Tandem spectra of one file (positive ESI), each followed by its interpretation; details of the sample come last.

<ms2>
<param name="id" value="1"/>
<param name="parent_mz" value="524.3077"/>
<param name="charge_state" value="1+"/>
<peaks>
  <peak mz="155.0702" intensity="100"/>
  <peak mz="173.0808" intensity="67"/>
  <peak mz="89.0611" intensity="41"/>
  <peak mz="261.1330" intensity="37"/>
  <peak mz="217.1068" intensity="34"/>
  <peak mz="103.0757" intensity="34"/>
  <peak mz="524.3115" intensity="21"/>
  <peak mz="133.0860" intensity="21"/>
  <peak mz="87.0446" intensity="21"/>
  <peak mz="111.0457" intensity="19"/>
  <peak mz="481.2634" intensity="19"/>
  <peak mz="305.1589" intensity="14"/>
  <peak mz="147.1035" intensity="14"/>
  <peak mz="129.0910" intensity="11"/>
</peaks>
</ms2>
Best ion formula, uncertain: C24H46NO11+. RT 206 s.
Assigned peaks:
  524.3115 C24H46NO11+ (precursor)
  481.2634 C22H41O11+ (C2H5N lost)
  305.1589 C14H25O7+
  261.1330 C12H21O6+
  217.1068 C10H17O5+
  173.0808 C8H13O4+
  155.0702 C8H11O3+
  129.0910 C7H13O2+
  111.0457 C6H7O2+
  103.0757 C5H11O2+
  89.0611 C4H9O2+
  87.0446 C4H7O2+

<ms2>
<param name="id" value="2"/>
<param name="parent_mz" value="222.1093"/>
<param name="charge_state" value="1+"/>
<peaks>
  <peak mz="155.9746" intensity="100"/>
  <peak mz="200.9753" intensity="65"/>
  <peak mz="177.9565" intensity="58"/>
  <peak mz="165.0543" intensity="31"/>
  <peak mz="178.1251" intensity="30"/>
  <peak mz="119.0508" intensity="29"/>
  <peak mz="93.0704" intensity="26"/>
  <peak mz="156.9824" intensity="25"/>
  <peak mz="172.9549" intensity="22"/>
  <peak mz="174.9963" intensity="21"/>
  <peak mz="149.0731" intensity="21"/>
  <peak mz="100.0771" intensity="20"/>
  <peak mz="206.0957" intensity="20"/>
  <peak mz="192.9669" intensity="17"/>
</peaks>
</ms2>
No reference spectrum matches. Formula: undetermined. By mass alone: 93.0704 C7H9+. RT 33 s.

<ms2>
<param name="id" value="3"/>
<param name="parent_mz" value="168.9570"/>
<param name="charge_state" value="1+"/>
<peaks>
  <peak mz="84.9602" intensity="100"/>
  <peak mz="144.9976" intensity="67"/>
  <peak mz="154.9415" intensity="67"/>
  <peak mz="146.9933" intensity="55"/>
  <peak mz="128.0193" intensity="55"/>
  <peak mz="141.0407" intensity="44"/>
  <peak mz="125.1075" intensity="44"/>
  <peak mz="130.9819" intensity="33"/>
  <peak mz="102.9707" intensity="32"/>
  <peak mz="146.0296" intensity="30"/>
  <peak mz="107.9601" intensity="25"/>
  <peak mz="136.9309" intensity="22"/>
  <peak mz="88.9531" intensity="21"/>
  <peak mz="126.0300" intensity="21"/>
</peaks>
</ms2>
Likely metal adduct ion. RT 22 s.

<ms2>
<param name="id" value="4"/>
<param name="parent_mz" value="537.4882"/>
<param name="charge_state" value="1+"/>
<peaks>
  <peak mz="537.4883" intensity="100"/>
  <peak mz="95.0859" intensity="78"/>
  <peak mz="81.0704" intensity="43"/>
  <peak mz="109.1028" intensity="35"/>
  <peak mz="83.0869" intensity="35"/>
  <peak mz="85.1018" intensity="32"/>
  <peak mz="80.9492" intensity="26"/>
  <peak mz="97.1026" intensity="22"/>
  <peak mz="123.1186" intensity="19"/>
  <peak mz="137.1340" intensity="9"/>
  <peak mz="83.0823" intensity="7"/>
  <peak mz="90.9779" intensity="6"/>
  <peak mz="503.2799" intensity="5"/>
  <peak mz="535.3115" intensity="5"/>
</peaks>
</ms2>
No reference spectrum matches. Candidate ion formulas, none certain: C34H65O4+ (score 0.79, explains 63%). The first would be C34H64O4 as [M+H]+. Under C34H65O4+: fragment formulas: 137.1340 C10H17+, 109.1028 C8H13+, 97.1026 C7H13+, 95.0859 C7H11+, 85.1018 C6H13+, 83.0869 C6H11+, 81.0704 C6H9+. RT 654 s.

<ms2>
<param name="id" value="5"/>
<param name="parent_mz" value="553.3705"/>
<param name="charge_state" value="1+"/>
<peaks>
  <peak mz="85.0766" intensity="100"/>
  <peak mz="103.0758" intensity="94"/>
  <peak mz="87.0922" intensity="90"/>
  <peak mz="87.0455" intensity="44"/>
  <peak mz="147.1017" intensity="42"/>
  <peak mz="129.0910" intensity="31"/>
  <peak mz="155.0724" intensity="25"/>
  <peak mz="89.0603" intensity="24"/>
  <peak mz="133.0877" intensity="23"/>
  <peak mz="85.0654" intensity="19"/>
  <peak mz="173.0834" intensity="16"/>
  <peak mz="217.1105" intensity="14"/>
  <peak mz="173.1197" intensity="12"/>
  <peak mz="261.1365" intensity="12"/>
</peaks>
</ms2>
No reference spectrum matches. Formula: undetermined. By mass alone: 89.0603 C4H9O2+, 87.0922 C4H11N2+, 87.0455 C4H7O2+, 85.0766 C4H9N2+. Commonly read as 89.0603 (polyethylene glycol unit), though other structures fit. RT 207 s.

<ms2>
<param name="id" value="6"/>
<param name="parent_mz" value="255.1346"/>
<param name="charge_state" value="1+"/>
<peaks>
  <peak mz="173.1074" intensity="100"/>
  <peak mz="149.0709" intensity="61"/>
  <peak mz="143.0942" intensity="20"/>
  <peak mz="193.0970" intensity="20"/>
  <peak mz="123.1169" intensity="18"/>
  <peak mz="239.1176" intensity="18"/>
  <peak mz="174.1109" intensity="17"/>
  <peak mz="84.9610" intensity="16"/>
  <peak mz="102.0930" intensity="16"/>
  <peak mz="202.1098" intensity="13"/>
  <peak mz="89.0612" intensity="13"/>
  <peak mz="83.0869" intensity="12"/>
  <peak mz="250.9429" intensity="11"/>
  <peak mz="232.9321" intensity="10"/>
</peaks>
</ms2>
Best ion formula, uncertain: C12H19N2O4+. This spectrum alone may not be enough to confirm it. RT 128 s.
Assigned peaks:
  193.0970 C10H13N2O2+ (C2H6O2 lost)
  173.1074 C11H13N2+ (CH6O4 lost)
  149.0709 C8H9N2O+
  123.1169 C9H15+
  102.0930 C5H12NO+
  89.0612 C4H9O2+
  83.0869 C6H11+

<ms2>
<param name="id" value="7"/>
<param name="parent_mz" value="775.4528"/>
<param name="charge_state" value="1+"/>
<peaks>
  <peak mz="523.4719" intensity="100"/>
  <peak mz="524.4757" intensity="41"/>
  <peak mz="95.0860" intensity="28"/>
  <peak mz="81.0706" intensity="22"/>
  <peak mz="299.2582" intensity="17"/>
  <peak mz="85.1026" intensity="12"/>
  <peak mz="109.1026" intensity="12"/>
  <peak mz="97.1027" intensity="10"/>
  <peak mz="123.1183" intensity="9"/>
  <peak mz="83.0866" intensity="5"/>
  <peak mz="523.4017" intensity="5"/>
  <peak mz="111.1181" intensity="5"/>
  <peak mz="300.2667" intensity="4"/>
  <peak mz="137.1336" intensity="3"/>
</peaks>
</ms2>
[M+H]+ of C36H72O13P2; a weak lead is CCCCCCCCCCCCCCCCCCCCCC(=O)OC(COC(=O)CCCCCCC)COP(=O)(O)OCC(O)COP(=O)(O)O or something close to it. Likely class: Glycerophospholipids. RT 658 s.
Assigned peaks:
  523.4719 C33H63O4+
  299.2582 C18H35O3+
  123.1183 C9H15+
  111.1181 C8H15+
  109.1026 C8H13+
  97.1027 C7H13+
  95.0860 C7H11+
  85.1026 C6H13+
  83.0866 C6H11+
  81.0706 C6H9+

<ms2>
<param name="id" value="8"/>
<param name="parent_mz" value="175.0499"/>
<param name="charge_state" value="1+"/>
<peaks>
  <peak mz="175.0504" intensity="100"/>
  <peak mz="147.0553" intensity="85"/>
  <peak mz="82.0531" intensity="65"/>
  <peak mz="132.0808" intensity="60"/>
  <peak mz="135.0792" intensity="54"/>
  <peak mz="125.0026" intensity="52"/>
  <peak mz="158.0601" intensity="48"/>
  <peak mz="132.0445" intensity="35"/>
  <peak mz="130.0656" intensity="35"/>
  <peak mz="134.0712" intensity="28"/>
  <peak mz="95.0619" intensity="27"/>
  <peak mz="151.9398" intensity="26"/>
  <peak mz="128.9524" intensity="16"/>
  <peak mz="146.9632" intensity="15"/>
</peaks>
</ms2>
Ion C9H7N2O2+, likely [M+H]+ of C9H6N2O2; structure open. RT 172 s.

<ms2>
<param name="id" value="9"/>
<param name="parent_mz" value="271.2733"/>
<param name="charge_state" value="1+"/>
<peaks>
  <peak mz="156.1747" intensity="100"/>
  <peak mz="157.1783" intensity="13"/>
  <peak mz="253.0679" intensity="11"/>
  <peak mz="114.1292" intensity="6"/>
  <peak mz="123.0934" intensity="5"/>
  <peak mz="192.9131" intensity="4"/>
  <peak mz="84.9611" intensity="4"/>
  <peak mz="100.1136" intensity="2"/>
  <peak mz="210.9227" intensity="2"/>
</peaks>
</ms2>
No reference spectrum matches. Candidate ion formulas, none certain: C16H35N2O+ (score 0.29, explains 44%). By mass alone: 156.1747 C10H22N+. RT 45 s.

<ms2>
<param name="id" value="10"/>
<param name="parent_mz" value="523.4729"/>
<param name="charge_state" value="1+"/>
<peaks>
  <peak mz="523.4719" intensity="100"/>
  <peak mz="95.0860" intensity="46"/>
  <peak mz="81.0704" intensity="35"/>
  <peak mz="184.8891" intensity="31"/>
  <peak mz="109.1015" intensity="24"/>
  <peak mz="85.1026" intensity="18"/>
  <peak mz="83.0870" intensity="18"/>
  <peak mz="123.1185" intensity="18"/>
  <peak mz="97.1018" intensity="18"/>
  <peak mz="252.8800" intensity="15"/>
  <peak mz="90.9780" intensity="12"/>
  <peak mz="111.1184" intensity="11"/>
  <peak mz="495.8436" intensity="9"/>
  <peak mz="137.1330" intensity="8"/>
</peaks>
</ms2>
Best ion formula, uncertain: C33H63O4+. RT 653 s.
Assigned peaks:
  523.4719 C33H63O4+ (precursor)
  137.1330 C10H17+
  123.1185 C9H15+
  111.1184 C8H15+
  109.1015 C8H13+
  97.1018 C7H13+
  95.0860 C7H11+
  85.1026 C6H13+
  83.0870 C6H11+
  81.0704 C6H9+

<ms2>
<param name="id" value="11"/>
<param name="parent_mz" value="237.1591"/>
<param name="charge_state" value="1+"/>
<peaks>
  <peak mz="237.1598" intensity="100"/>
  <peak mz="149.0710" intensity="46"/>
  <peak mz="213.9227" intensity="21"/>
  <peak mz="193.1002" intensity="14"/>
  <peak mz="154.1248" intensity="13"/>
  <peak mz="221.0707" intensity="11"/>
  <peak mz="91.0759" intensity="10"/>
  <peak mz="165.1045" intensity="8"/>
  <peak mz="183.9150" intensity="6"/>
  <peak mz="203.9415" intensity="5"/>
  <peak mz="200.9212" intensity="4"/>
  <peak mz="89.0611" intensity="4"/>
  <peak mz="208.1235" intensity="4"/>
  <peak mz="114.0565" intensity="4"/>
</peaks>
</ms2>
Best ion formula, uncertain: C13H21N2O2+. RT 137 s.

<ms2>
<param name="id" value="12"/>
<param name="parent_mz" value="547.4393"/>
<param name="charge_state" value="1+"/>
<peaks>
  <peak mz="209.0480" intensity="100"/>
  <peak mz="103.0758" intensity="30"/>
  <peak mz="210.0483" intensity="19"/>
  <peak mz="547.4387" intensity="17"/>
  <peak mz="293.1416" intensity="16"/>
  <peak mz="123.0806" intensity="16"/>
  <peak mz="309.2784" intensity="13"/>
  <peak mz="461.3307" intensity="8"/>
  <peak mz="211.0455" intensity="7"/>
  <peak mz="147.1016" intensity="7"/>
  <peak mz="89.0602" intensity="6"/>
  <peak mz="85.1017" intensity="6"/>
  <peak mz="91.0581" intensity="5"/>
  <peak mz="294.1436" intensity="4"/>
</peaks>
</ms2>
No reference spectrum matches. Formula: undetermined. By mass alone: 89.0602 C4H9O2+, 85.1017 C6H13+. RT 530 s.

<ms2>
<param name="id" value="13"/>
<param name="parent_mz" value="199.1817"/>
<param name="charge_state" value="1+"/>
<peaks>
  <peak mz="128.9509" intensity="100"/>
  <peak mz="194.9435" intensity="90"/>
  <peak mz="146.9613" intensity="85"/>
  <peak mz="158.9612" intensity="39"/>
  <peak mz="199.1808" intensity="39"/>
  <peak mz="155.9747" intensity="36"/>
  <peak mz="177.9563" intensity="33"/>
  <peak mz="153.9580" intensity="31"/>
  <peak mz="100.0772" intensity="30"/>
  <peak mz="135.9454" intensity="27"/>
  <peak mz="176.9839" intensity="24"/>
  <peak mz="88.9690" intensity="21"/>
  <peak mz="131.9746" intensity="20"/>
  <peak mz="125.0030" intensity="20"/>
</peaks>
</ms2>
Best ion formula, uncertain: C11H23N2O+. This spectrum alone may not be enough to confirm it. Much of the strong signal is not assigned to this ion. RT 708 s.

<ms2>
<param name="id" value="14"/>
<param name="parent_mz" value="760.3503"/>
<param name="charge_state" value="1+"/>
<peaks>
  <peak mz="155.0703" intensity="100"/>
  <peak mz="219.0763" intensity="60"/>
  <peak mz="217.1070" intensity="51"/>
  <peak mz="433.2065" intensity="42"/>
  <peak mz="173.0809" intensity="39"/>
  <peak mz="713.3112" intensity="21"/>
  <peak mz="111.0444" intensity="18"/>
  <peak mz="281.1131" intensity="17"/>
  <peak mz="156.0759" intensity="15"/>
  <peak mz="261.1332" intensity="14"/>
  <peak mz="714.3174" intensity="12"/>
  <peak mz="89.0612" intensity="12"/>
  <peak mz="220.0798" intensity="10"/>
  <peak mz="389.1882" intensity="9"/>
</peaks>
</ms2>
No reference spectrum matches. Formula: undetermined. By mass alone: 89.0612 C4H9O2+. RT 291 s.

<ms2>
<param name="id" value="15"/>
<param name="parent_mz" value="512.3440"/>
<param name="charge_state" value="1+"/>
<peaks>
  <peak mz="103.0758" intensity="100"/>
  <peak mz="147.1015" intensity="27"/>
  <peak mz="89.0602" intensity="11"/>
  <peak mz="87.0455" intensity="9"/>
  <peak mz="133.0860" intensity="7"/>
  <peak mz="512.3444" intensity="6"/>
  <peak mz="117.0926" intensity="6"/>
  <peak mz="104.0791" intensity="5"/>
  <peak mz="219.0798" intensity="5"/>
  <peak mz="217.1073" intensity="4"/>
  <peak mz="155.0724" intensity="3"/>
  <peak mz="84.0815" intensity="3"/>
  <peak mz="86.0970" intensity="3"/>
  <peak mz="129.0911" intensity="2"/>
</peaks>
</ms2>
Best ion formula, uncertain: C24H50NO10+. Another ion of the same compound would help confirm this. RT 229 s.
Assigned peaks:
  512.3444 C24H50NO10+ (precursor)
  219.0798 C16H11O+
  217.1073 C10H17O5+
  147.1015 C7H15O3+
  117.0926 C6H13O2+
  103.0758 C5H11O2+
  89.0602 C4H9O2+
  87.0455 C4H7O2+

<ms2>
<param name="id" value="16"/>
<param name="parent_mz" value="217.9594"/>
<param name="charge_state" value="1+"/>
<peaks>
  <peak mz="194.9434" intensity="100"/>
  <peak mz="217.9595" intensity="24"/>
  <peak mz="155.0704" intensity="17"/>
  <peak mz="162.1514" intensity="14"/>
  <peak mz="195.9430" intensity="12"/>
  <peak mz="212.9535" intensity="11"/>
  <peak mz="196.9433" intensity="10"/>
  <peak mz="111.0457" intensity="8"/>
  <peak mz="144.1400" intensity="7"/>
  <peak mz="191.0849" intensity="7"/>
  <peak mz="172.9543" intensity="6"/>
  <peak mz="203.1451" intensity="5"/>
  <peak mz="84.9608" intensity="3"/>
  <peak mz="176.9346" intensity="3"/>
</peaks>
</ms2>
Likely inorganic or metal-containing ion. RT 97 s.

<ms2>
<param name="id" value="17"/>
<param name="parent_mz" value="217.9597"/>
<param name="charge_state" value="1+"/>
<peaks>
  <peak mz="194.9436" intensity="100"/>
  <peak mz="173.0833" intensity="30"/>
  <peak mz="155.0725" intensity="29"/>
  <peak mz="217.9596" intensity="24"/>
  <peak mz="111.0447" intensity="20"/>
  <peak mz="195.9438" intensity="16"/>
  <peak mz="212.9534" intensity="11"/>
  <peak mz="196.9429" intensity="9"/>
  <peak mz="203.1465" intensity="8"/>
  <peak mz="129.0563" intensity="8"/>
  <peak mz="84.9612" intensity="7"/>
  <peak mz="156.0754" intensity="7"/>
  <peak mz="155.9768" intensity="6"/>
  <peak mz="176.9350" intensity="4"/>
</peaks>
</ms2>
Likely inorganic or metal-containing ion. RT 717 s.

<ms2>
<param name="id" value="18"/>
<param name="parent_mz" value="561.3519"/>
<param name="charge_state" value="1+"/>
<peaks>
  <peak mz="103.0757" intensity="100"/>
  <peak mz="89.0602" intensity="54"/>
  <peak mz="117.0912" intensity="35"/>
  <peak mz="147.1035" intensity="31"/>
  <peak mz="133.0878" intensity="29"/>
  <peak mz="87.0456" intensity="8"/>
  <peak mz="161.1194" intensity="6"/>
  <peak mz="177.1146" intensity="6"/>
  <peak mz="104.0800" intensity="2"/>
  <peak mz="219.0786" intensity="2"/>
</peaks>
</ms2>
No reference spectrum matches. Formula: undetermined. By mass alone: 89.0602 C4H9O2+, 87.0456 C4H7O2+. Commonly read as 89.0602 (polyethylene glycol unit), though other structures fit. RT 197 s.

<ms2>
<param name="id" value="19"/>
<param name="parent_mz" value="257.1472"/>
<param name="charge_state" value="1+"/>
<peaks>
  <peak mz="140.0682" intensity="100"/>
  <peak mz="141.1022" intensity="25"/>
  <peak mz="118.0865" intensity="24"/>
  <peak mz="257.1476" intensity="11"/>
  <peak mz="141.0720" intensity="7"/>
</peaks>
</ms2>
Best ion formula, uncertain: C10H22N2NaO4+. RT 18 s.
Assigned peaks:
  257.1476 C10H22N2NaO4+ (precursor)
  141.1022 C7H13N2O+
  140.0682 C5H11NNaO2+
  118.0865 C5H12NO2+

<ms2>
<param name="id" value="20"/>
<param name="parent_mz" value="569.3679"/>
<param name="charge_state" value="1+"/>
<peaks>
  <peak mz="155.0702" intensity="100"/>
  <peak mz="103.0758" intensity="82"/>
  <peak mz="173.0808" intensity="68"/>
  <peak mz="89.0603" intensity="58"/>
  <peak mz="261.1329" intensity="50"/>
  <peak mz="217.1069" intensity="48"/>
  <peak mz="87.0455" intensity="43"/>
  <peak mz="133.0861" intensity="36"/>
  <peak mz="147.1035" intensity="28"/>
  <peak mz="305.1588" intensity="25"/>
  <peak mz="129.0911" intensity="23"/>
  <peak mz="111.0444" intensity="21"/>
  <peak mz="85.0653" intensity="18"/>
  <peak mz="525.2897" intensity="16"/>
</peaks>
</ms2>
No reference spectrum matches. Formula: undetermined. By mass alone: 89.0603 C4H9O2+, 87.0455 C4H7O2+. Commonly read as 89.0603 (polyethylene glycol unit), though other structures fit. RT 209 s.

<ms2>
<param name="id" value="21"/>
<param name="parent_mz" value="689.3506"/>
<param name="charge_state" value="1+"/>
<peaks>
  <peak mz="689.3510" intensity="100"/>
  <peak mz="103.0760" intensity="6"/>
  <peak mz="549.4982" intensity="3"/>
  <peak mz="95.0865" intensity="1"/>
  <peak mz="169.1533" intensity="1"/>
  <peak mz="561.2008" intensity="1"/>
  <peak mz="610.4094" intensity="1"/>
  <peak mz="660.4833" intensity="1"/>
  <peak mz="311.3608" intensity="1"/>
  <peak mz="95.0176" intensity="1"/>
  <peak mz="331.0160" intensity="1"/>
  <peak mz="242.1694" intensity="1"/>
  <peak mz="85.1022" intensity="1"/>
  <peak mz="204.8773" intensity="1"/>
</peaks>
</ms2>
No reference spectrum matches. Formula: undetermined. By mass alone: 95.0865 C7H11+, 85.1022 C6H13+. RT 652 s.

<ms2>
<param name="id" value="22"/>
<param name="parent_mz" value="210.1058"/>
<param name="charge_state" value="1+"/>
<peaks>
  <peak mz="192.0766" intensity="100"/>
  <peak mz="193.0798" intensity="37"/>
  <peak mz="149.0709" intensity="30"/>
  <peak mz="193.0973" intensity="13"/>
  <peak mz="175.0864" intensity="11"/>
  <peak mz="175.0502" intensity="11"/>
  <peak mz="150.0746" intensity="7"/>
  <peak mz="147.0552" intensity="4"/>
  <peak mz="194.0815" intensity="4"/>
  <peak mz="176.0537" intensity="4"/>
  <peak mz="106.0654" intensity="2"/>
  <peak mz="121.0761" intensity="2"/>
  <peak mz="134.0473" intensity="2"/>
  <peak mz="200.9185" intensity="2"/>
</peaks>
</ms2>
Best ion formula, uncertain: C9H13N4O2+. What was isolated is the M+1 isotope of that ion. RT 41 s.

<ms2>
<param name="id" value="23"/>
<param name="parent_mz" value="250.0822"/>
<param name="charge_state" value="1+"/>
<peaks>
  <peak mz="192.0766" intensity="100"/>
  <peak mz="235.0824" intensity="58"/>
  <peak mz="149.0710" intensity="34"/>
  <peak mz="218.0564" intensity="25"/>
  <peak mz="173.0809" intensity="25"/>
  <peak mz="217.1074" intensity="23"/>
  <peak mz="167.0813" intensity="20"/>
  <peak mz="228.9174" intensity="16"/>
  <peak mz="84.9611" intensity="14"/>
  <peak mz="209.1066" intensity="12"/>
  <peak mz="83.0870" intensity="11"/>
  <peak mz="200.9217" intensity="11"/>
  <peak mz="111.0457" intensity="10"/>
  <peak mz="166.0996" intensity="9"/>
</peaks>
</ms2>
Best ion formula, uncertain: C11H12N3O4+. RT 119 s.
Assigned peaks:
  218.0564 C10H8N3O3+ (CH4O lost)
  192.0766 C9H10N3O2+ (C2H2O2 lost)
  167.0813 C8H11N2O2+ (C3HNO2 lost)
  149.0710 C8H9N2O+
  111.0457 C6H7O2+

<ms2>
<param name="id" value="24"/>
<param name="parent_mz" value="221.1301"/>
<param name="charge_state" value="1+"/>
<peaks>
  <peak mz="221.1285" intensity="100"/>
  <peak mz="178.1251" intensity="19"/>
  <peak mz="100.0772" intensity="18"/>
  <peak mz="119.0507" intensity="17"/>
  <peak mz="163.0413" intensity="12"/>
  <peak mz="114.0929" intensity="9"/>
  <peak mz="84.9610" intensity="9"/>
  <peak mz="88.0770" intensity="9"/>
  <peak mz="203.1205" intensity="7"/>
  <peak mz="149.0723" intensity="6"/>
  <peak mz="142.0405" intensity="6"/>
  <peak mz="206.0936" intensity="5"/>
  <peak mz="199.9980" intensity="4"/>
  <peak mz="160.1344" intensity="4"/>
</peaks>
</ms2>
Composition C12H17N2O2+; not identified further. A better scan would help confirm this. RT 35 s.

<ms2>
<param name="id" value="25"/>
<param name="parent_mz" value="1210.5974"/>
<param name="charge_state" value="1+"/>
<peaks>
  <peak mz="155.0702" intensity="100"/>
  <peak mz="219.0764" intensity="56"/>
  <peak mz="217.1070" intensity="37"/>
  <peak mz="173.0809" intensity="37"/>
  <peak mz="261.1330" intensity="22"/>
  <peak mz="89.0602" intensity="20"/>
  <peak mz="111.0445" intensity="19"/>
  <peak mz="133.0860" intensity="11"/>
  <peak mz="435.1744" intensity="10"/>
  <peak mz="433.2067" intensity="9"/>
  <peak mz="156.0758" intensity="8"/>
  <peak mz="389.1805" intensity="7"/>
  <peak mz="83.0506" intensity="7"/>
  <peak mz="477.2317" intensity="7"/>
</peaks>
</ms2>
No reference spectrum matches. Formula: undetermined. By mass alone: 89.0602 C4H9O2+, 83.0506 C5H7O+. Commonly read as 89.0602 (polyethylene glycol unit), though other structures fit. RT 325 s.

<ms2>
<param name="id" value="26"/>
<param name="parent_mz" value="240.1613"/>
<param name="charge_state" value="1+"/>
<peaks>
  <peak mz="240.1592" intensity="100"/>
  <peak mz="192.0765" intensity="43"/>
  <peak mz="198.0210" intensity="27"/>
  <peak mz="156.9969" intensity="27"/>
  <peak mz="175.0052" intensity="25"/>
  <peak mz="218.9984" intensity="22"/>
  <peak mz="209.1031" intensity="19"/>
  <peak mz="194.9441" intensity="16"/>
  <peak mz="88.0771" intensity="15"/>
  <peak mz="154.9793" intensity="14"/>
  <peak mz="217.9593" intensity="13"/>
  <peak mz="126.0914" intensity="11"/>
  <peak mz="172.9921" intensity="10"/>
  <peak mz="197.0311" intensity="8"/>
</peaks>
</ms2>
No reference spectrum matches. Formula: undetermined. By mass alone: 88.0771 C4H10NO+. RT 43 s.

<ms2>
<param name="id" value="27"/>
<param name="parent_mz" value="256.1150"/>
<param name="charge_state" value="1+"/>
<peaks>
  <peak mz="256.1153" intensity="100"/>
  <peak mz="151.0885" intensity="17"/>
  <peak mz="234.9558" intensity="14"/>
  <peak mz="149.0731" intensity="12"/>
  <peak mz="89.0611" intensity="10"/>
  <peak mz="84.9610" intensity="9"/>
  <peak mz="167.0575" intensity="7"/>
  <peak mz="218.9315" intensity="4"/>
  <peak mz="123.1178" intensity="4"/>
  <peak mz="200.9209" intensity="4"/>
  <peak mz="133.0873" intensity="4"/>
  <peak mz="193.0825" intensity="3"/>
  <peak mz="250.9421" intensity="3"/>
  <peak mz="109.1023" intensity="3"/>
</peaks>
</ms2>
Composition C10H19NNaO5+; not identified further. Another ion of the same compound would help confirm this. RT 44 s.

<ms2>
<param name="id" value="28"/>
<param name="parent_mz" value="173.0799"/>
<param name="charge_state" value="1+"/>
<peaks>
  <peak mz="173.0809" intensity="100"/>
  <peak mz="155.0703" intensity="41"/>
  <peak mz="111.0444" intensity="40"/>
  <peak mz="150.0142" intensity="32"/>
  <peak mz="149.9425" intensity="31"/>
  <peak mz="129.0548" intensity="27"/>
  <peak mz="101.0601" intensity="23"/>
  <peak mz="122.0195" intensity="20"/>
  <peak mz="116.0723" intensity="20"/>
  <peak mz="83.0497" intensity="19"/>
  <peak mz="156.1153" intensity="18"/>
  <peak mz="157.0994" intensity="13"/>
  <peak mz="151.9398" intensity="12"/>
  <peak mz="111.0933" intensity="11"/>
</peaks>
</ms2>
Best ion formula, uncertain: C8H13O4+. Possibly formed in the source. RT 203 s.

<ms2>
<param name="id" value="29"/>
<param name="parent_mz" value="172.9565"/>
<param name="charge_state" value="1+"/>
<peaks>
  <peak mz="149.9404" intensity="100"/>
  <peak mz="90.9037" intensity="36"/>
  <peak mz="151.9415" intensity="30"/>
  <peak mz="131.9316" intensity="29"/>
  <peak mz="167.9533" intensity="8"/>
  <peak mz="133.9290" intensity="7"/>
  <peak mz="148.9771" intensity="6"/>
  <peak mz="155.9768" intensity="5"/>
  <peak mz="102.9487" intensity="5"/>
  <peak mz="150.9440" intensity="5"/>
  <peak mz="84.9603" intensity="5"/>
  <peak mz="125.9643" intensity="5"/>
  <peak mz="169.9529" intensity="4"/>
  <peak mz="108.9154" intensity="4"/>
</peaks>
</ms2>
Likely inorganic or metal-containing ion. RT 663 s.

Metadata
Organism or sample type: Homo sapiens
MS platform: Q Exactive
Preparation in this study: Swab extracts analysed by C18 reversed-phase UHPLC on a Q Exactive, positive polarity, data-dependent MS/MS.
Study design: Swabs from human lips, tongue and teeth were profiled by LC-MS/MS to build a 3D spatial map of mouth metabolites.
Material: mouth swab
Method: C18 RP-UHPLC, Q Exactive, positive mode
Study: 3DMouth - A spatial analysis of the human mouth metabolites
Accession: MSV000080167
